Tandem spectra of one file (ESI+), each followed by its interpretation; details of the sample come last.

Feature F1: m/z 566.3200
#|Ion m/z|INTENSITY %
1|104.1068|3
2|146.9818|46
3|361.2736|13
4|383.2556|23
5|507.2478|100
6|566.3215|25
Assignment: Probably LPC 20:4, C28H50NO7P, as [M+Na]+. Eluted at 6.6 min.
Peaks:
  m/z 566.3215 precursor
  m/z 507.2478 C25H41NaO7P+
  m/z 361.2736 C23H37O3+
  m/z 146.9818 C2H5NaO4P+

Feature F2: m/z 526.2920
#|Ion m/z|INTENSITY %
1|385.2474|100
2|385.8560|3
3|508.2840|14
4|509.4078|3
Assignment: Tentative composition C27H45NO7P+. This scan alone may not settle the call. Eluted at 6.6 min.

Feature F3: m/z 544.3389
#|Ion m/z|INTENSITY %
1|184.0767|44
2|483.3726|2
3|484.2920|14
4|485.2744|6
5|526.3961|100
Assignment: Tentative composition C28H51NO7P+. Much of the strong signal is not assigned to this ion. Eluted at 6.7 min.

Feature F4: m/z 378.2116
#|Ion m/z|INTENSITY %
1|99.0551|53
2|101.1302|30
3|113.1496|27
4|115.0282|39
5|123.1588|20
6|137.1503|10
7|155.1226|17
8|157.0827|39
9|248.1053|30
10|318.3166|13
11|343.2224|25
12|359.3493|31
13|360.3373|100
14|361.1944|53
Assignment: Small ions: 99.0551 C4H7N2O+. Eluted at 6.8 min.

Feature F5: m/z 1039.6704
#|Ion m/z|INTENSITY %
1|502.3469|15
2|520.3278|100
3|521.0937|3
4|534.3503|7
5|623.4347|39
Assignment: Tentative composition C52H101N2O14P2+. This scan alone may not settle the call. Much of the strong signal is not assigned to this ion. Eluted at 6.9 min.

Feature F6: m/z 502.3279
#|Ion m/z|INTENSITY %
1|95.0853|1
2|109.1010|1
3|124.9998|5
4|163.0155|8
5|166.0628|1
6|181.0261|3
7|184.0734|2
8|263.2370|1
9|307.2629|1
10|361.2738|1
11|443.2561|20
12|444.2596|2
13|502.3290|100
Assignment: Probably LPC O-18:4, C26H48NO6P, as [M+H]+. Eluted at 6.9 min.
Peaks:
  m/z 502.3290 precursor
  m/z 443.2561 C23H40O6P+
  m/z 361.2738 C23H37O3+
  m/z 263.2370 C18H31O+
  m/z 184.0734 C5H15NO4P+
  m/z 181.0261 C5H10O5P+
  m/z 163.0155 C5H8O4P+
  m/z 124.9998 C2H6O4P+
  m/z 95.0853 C7H11+

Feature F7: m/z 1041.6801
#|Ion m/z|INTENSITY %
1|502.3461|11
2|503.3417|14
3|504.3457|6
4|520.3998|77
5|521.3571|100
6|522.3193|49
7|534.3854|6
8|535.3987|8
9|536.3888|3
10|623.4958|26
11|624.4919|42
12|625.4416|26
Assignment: Tentative composition C52H101N2O14P2+. What was isolated is the M+2 isotope of that ion. Eluted at 6.9 min.

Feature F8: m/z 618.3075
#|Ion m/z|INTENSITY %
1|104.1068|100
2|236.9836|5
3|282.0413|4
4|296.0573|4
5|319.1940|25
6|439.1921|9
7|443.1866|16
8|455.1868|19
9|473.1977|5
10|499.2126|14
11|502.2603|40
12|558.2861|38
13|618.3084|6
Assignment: Precursor loses C2H4O2 to 558.2861. Small ions: 104.1068 C5H14NO+. Possible markers: 104.1068 (choline). Eluted at 7.0 min.

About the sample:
Mass spectrometer: LTQ Velos ETD
Run type: pooled QC
Method: LC-MS/MS lipidomics, positive mode
Project: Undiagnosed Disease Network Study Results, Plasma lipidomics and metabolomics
